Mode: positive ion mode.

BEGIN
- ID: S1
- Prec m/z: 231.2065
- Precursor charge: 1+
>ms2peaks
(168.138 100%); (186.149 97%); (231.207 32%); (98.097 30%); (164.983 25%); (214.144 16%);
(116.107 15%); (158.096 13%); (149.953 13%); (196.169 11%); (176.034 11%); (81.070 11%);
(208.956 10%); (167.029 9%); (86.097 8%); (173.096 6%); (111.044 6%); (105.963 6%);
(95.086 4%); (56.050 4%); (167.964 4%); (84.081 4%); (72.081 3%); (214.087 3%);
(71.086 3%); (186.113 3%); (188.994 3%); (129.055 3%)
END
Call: Ion formula probably C12H27N2O2+. Estimated probability 0.55. Eluted at 114 s.
Peak assignments: 231.207 = C12H27N2O2+ (precursor) | 196.169 = C12H22NO+ (H2O + NH3 lost) | 186.149 = C10H20NO2+ (C2H7N lost) | 168.138 = C10H18NO+ (C2H9NO lost) | 116.107 = C6H14NO+ (C6H13NO lost) | 111.044 = C6H7O2+ (C6H20N2 lost) | 98.097 = C6H12N+ (C6H15NO2 lost) | 86.097 = C5H12N+ (C7H15NO2 lost) | 81.070 = C6H9+ (C6H18N2O2 lost)

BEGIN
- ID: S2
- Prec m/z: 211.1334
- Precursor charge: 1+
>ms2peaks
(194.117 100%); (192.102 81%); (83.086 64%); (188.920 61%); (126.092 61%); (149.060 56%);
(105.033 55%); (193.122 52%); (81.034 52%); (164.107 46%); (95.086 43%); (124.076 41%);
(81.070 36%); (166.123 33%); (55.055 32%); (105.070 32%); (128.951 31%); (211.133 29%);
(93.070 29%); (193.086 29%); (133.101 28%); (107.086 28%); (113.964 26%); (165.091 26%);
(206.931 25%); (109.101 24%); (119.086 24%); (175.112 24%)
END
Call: C12H19O3+; most likely C12H18O3 as [M+H]+. No structure assigned. Estimated probability 0.71. Eluted at 139 s.
Candidates for C12H18O3 [M+H]+, with the chance of each: 2-furan-octanoic acid, O=C(O)CCCCCCCc1ccco1 (0.47) | not listed (0.53)
Peak assignments: 211.133 = C12H19O3+ (precursor) | 193.122 = C12H17O2+ (H2O lost) | 175.112 = C12H15O+ (2 H2O lost) | 165.091 = C10H13O2+ (C2H6O lost) | 149.060 = C9H9O2+ (C3H10O lost) | 133.101 = C10H13+ (C2H6O3 lost) | 119.086 = C9H11+ (C3H8O3 lost) | 109.101 = C8H13+ (C4H6O3 lost) | 107.086 = C8H11+ (C4H8O3 lost) | 105.070 = C8H9+ (C4H10O3 lost) | 105.033 = C7H5O+ (C5H14O2 lost) | 95.086 = C7H11+ (C5H8O3 lost) | 93.070 = C7H9+ (C5H10O3 lost) | 83.086 = C6H11+ (C6H8O3 lost) | 81.070 = C6H9+ (C6H10O3 lost) | 81.034 = C5H5O+ (C7H14O2 lost) | 55.055 = C4H7+ (C8H12O3 lost)

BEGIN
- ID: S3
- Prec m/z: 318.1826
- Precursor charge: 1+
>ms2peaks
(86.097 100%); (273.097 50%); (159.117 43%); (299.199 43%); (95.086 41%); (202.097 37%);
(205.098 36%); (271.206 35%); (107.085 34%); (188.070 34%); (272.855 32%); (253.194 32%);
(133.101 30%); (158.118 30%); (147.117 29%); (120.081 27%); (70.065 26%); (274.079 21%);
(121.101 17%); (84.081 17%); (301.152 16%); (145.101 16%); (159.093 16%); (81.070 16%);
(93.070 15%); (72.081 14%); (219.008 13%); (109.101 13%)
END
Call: [M+H]+ of C17H23N3O3; probably Leu-Trp, CC(C)CC(N)C(=O)NC(Cc1c[nH]c2ccccc12)C(=O)O or a near isomer. Estimated probability 0.74. Eluted at 145 s.
Candidates for C17H23N3O3 [M+H]+, with the chance of each: Leu-Trp, CC(C)CC(N)C(=O)NC(Cc1c[nH]c2ccccc12)C(=O)O (0.23) | H-ile-trp-oh, CCC(C)C(N)C(=O)NC(Cc1c[nH]c2ccccc12)C(=O)O (0.19) | not listed (0.58)
Peak assignments: 205.098 = C11H13N2O2+ (C6H11NO lost) | 202.097 = C11H12N3O+ (C6H12O2 lost) | 188.070 = C11H10NO2+ (C6H14N2O lost) | 159.117 = C12H15+ (C5H9N3O3 lost) | 159.093 = C10H11N2+ (C7H13NO3 lost) | 158.118 = C8H16NO2+ (C9H8N2O lost) | 147.117 = C11H15+ (C6H9N3O3 lost) | 145.101 = C11H13+ (C6H11N3O3 lost) | 133.101 = C10H13+ (C7H11N3O3 lost) | 121.101 = C9H13+ (C8H11N3O3 lost) | 120.081 = C8H10N+ (C9H14N2O3 lost) | 109.101 = C8H13+ | 107.085 = C8H11+ | 95.086 = C7H11+ | 93.070 = C7H9+ | 86.097 = C5H12N+ | 84.081 = C5H10N+ | 81.070 = C6H9+ | 72.081 = C4H10N+ | 70.065 = C4H8N+

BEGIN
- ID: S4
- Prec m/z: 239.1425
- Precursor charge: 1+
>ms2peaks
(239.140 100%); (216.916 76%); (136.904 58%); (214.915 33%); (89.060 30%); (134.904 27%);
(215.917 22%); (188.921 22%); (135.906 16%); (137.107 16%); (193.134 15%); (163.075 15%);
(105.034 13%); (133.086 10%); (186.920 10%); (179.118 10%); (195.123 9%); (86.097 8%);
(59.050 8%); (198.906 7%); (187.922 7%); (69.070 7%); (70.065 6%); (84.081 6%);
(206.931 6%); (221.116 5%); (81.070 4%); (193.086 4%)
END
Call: Fragments with one fitting formula: 89.060 C4H9O2+, 86.097 C5H12N+, 81.070 C6H9+, 69.070 C5H9+, 59.050 C3H7O+. Eluted at 45 s.

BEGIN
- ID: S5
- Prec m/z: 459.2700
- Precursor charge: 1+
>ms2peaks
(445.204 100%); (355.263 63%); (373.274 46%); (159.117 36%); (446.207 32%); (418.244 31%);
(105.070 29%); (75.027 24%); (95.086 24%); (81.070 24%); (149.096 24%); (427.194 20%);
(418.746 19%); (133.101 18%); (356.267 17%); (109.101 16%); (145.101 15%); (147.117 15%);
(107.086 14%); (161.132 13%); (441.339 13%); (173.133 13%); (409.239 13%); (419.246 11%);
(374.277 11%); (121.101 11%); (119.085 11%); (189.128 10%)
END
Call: Ion formula probably C25H40NaO6+. This ion alone may not settle the call. Estimated probability 0.71. Eluted at 275 s.
Peak assignments: 189.128 = C13H17O+ | 173.133 = C13H17+ | 161.132 = C12H17+ | 159.117 = C12H15+ | 149.096 = C10H13O+ | 147.117 = C11H15+ | 145.101 = C11H13+ | 133.101 = C10H13+ | 121.101 = C9H13+ | 119.085 = C9H11+ | 109.101 = C8H13+ | 107.086 = C8H11+ | 105.070 = C8H9+ | 95.086 = C7H11+ | 81.070 = C6H9+

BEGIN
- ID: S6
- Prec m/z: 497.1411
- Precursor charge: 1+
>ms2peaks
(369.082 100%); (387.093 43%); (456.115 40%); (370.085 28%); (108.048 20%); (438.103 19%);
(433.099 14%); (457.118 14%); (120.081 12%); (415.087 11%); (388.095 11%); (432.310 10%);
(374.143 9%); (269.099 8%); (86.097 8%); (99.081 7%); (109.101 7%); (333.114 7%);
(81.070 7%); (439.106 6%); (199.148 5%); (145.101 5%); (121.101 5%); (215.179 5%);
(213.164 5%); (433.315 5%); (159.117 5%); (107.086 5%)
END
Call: Fragments with one fitting formula: 145.101 C11H13+, 121.101 C9H13+, 120.081 C8H10N+, 109.101 C8H13+, 86.097 C5H12N+, 81.070 C6H9+. Eluted at 186 s.

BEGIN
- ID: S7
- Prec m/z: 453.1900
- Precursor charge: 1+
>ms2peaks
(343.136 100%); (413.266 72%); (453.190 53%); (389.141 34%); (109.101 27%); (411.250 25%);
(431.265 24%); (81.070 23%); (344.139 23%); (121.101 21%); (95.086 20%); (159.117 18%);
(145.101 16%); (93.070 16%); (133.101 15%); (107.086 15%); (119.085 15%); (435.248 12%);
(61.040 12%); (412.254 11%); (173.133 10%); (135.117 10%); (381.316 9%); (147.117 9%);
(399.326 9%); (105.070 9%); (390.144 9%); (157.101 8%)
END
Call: Ion formula probably C24H30NaO7+. This ion alone may not settle the call. Estimated probability 0.72. Eluted at 277 s.
Peak assignments: 453.190 = C24H30NaO7+ (precursor) | 343.136 = C23H19O3+ (CH11NaO4 lost) | 173.133 = C13H17+ | 159.117 = C12H15+ | 157.101 = C12H13+ | 147.117 = C11H15+ | 145.101 = C11H13+ | 135.117 = C10H15+ | 133.101 = C10H13+ | 121.101 = C9H13+ | 119.085 = C9H11+ | 109.101 = C8H13+ | 107.086 = C8H11+ | 105.070 = C8H9+ | 95.086 = C7H11+ | 93.070 = C7H9+ | 81.070 = C6H9+

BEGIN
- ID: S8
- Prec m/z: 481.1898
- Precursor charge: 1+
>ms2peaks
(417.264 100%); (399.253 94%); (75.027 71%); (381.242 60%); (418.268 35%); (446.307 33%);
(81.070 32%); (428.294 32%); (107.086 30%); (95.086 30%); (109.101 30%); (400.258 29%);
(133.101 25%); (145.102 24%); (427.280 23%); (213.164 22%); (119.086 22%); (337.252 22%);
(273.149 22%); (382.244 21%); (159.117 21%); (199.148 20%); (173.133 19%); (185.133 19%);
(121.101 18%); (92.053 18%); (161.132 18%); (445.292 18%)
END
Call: Fragments with one fitting formula: 173.133 C13H17+, 161.132 C12H17+, 159.117 C12H15+, 145.102 C11H13+, 133.101 C10H13+, 121.101 C9H13+, 119.086 C9H11+, 109.101 C8H13+, 107.086 C8H11+, 95.086 C7H11+, 81.070 C6H9+. Eluted at 216 s.

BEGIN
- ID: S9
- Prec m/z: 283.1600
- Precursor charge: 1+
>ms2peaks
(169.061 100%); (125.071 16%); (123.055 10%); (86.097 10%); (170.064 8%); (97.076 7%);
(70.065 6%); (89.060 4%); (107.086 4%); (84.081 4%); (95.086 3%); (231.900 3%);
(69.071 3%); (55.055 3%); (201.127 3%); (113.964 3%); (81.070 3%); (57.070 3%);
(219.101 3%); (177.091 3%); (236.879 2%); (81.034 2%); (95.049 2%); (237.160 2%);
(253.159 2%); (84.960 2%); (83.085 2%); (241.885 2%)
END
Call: Fragments with one fitting formula: 97.076 C5H9N2+, 86.097 C5H12N+, 70.065 C4H8N+. Eluted at 141 s.

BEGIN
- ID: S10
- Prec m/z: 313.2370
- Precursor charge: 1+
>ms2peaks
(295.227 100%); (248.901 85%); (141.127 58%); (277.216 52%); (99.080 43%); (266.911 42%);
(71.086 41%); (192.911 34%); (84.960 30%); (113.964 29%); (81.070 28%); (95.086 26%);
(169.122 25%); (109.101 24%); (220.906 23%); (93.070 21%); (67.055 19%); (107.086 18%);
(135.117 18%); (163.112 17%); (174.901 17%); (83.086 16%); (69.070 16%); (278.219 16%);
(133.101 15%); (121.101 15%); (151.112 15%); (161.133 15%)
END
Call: Ion formula probably C18H33O4+. Estimated probability 0.72. Eluted at 251 s.
Candidates for C18H32O4 [M+H]+, with the chance of each: CCCCCC(=O)CCCC(=O)CCCCCCCC(=O)O (in silico) (0.09) | not listed (0.91)
Peak assignments: 295.227 = C18H31O3+ (H2O lost) | 277.216 = C18H29O2+ (2 H2O lost) | 169.122 = C10H17O2+ (C8H16O2 lost) | 163.112 = C11H15O+ (C7H18O3 lost) | 161.133 = C12H17+ (C6H16O4 lost) | 151.112 = C10H15O+ (C8H18O3 lost) | 141.127 = C9H17O+ (C9H16O3 lost) | 135.117 = C10H15+ (C8H18O4 lost) | 133.101 = C10H13+ (C8H20O4 lost) | 121.101 = C9H13+ (C9H20O4 lost) | 109.101 = C8H13+ | 107.086 = C8H11+ | 99.080 = C6H11O+ | 95.086 = C7H11+ | 93.070 = C7H9+ | 83.086 = C6H11+ | 81.070 = C6H9+ | 71.086 = C5H11+ | 69.070 = C5H9+ | 67.055 = C5H7+

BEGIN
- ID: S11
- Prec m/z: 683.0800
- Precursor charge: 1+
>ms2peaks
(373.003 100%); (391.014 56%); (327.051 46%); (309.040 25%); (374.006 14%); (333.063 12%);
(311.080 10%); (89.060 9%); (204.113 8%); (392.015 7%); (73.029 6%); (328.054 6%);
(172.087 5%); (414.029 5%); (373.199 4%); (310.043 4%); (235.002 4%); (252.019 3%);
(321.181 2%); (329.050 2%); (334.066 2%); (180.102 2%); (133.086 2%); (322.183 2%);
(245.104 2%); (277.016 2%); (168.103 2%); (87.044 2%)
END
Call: Fragments with one fitting formula: 89.060 C4H9O2+, 73.029 C3H5O2+. Eluted at 187 s.

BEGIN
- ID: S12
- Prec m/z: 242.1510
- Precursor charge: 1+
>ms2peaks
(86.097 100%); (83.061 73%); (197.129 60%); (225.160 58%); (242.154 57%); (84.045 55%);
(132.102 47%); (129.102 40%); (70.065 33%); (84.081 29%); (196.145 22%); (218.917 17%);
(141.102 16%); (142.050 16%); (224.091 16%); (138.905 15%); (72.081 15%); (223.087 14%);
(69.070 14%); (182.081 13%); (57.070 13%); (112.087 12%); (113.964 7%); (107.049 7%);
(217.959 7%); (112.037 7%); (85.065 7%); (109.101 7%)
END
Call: Ion formula C11H20N3O3+; adduct and structure open. Likely class: Carboxylic acids and derivatives. This scan alone may not settle the call. Estimated probability 0.91. Eluted at 38 s.
Candidates for C11H19N3O3 [M+H]+, with the chance of each: CC(C)CC1NC(=O)C(CCC(N)=O)NC1=O (0.12) | not listed (0.88)
Peak assignments: 197.129 = C10H17N2O2+ (CH3NO lost) | 196.145 = C10H18N3O+ (CH2O2 lost) | 182.081 = C9H12NO3+ (C2H8N2 lost) | 142.050 = C6H8NO3+ (C5H12N2 lost) | 141.102 = C7H13N2O+ (C4H7NO2 lost) | 132.102 = C6H14NO2+ (C5H6N2O lost) | 129.102 = C6H13N2O+ (C5H7NO2 lost) | 112.087 = C5H10N3+ (C6H10O3 lost) | 109.101 = C8H13+ (C3H7N3O3 lost) | 107.049 = C7H7O+ (C4H13N3O2 lost) | 86.097 = C5H12N+ (C6H8N2O3 lost) | 85.065 = C5H9O+ (C6H11N3O2 lost) | 84.081 = C5H10N+ (C6H10N2O3 lost) | 84.045 = C4H6NO+ (C7H14N2O2 lost) | 83.061 = C4H7N2+ (C7H13NO3 lost) | 72.081 = C4H10N+ (C7H10N2O3 lost) | 70.065 = C4H8N+ (C7H12N2O3 lost) | 69.070 = C5H9+ (C6H11N3O3 lost) | 57.070 = C4H9+ (C7H11N3O3 lost)

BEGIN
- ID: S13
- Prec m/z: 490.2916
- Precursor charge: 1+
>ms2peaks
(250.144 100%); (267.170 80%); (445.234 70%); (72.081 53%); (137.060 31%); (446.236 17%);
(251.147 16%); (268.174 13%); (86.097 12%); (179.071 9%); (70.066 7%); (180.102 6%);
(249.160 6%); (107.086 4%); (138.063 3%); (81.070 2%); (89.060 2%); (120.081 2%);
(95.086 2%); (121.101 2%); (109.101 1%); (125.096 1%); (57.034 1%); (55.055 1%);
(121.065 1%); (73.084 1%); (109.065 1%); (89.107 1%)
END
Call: Ion formula probably C26H40N3O6+. Estimated probability 0.55. Eluted at 172 s.
Peak assignments: 445.234 = C24H33N2O6+ (C2H7N lost) | 267.170 = C14H23N2O3+ | 250.144 = C14H20NO3+ | 249.160 = C14H21N2O2+ | 180.102 = C10H14NO2+ | 179.071 = C10H11O3+ | 137.060 = C8H9O2+ | 107.086 = C8H11+ | 86.097 = C5H12N+ | 72.081 = C4H10N+ | 70.066 = C4H8N+

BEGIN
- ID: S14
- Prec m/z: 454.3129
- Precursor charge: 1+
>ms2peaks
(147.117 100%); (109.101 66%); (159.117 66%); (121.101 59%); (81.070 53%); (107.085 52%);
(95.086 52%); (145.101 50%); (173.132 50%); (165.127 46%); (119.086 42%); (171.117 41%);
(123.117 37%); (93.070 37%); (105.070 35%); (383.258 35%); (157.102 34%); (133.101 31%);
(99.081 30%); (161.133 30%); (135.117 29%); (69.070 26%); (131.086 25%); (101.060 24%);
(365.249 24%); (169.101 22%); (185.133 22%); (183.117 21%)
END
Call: Ion formula probably C25H44NO6+. This scan alone may not settle the call. Estimated probability 0.74. Eluted at 221 s.
Peak assignments: 383.258 = C25H35O3+ (H9NO3 lost) | 365.249 = C25H33O2+ (H11NO4 lost) | 185.133 = C14H17+ | 183.117 = C14H15+ | 173.132 = C13H17+ | 171.117 = C13H15+ | 169.101 = C13H13+ | 165.127 = C11H17O+ | 161.133 = C12H17+ | 159.117 = C12H15+ | 157.102 = C12H13+ | 147.117 = C11H15+ | 145.101 = C11H13+ | 135.117 = C10H15+ | 133.101 = C10H13+ | 131.086 = C10H11+ | 123.117 = C9H15+ | 121.101 = C9H13+ | 119.086 = C9H11+ | 109.101 = C8H13+ | 107.085 = C8H11+ | 105.070 = C8H9+ | 101.060 = C5H9O2+ | 99.081 = C6H11O+ | 95.086 = C7H11+ | 93.070 = C7H9+ | 81.070 = C6H9+ | 69.070 = C5H9+

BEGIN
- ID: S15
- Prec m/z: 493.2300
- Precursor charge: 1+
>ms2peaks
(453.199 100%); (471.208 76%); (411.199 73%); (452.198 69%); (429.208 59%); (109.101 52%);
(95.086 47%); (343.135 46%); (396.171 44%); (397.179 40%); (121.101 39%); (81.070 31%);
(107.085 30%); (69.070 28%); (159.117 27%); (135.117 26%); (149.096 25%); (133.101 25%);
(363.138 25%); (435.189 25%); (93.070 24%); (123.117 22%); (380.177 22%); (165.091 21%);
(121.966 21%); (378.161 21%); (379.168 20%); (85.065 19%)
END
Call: Fragments with one fitting formula: 159.117 C12H15+, 135.117 C10H15+, 133.101 C10H13+, 123.117 C9H15+, 121.101 C9H13+, 109.101 C8H13+, 107.085 C8H11+, 95.086 C7H11+, 93.070 C7H9+, 81.070 C6H9+, 69.070 C5H9+. Eluted at 279 s.

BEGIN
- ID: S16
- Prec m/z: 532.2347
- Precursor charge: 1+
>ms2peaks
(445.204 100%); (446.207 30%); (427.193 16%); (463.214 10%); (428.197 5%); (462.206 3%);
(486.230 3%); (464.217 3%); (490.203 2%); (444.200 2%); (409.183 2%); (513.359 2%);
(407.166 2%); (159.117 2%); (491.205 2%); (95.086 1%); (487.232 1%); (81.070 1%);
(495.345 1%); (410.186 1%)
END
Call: Candidate ion formulas, none certain: C31H34NO7+ (score 0.37, explains 88%). Eluted at 276 s.

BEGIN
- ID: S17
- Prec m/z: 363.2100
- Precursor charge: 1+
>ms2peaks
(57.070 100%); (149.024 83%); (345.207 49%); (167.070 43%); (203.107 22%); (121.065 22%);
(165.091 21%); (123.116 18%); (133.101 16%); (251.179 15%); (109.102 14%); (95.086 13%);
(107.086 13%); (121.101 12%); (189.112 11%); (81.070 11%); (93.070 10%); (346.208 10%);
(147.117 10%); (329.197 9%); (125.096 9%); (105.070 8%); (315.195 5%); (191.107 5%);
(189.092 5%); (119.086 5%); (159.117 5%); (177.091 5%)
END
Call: Ion formula probably C22H32ClO2+. Estimated probability 0.56. Eluted at 247 s.
Candidates for C22H31ClO2 [M+H]+, with the chance of each: Clometerone, CC(=O)C1C(C)CC2C3CC(Cl)C4=CC(=O)CCC4(C)C3CCC21C (0.42) | not listed (0.58)
Peak assignments: 251.179 = C19H23+ (C3H9ClO2 lost) | 203.107 = C13H15O2+ (C9H17Cl lost) | 191.107 = C12H15O2+ (C10H17Cl lost) | 189.092 = C12H13O2+ (C10H19Cl lost) | 177.091 = C11H13O2+ (C11H19Cl lost) | 165.091 = C10H13O2+ (C12H19Cl lost) | 159.117 = C12H15+ | 147.117 = C11H15+ | 133.101 = C10H13+ | 125.096 = C8H13O+ | 123.116 = C9H15+ | 121.101 = C9H13+ | 121.065 = C8H9O+ | 119.086 = C9H11+ | 109.102 = C8H13+ | 107.086 = C8H11+ | 105.070 = C8H9+ | 95.086 = C7H11+ | 93.070 = C7H9+ | 81.070 = C6H9+ | 57.070 = C4H9+

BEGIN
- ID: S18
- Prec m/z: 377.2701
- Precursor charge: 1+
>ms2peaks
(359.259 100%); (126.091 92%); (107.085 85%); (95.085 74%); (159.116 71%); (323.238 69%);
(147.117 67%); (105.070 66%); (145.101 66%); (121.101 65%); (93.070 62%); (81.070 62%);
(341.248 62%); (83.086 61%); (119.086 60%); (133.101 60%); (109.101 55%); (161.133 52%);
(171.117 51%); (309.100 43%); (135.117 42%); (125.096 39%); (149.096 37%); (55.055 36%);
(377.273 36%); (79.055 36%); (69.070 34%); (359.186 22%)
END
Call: C23H37O4+; most likely C23H36O4 as [M+H]+. No structure assigned. Likely class: Steroids and steroid derivatives. Estimated probability 0.82. Eluted at 209 s.
Candidates for C23H36O4 [M+H]+, with the chance of each: Nor-3k, 7a-COOH, CC(CC(=O)O)C1CCC2C3C(O)CC4CC(=O)CCC4(C)C3CCC12C (0.07) | CC(CC(=O)O)C1CCC2C3CC(O)C4CC(=O)CCC4(C)C3CCC12C (0.04) | not listed (0.89)
Peak assignments: 359.259 = C23H35O3+ (H2O lost) | 341.248 = C23H33O2+ (2 H2O lost) | 323.238 = C23H31O+ (3 H2O lost) | 171.117 = C13H15+ | 161.133 = C12H17+ | 159.116 = C12H15+ | 149.096 = C10H13O+ | 147.117 = C11H15+ | 145.101 = C11H13+ | 135.117 = C10H15+ | 133.101 = C10H13+ | 125.096 = C8H13O+ | 121.101 = C9H13+ | 119.086 = C9H11+ | 109.101 = C8H13+ | 107.085 = C8H11+ | 105.070 = C8H9+ | 95.085 = C7H11+ | 93.070 = C7H9+ | 83.086 = C6H11+ | 81.070 = C6H9+ | 79.055 = C6H7+ | 69.070 = C5H9+ | 55.055 = C4H7+

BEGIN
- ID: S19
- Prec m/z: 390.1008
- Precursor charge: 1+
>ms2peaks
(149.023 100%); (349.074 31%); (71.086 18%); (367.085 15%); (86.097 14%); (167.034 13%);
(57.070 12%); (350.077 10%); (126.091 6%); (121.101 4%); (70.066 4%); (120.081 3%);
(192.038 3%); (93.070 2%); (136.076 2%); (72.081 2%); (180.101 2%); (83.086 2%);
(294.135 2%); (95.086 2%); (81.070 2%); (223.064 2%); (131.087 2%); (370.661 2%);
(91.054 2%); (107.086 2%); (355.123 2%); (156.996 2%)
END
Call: Fragments with one fitting formula: 86.097 C5H12N+, 71.086 C5H11+, 57.070 C4H9+. Candidate ion formulas, none certain: C19H20NO6S+ (score 0.29, explains 85%). Eluted at 156 s.

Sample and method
Organism or sample type: Rattus norvegicus
MS platform: Q Exactive
Sample metadata: material: feces
Project: ONR RatStudy
Keywords: Sleep Deprivation
Repository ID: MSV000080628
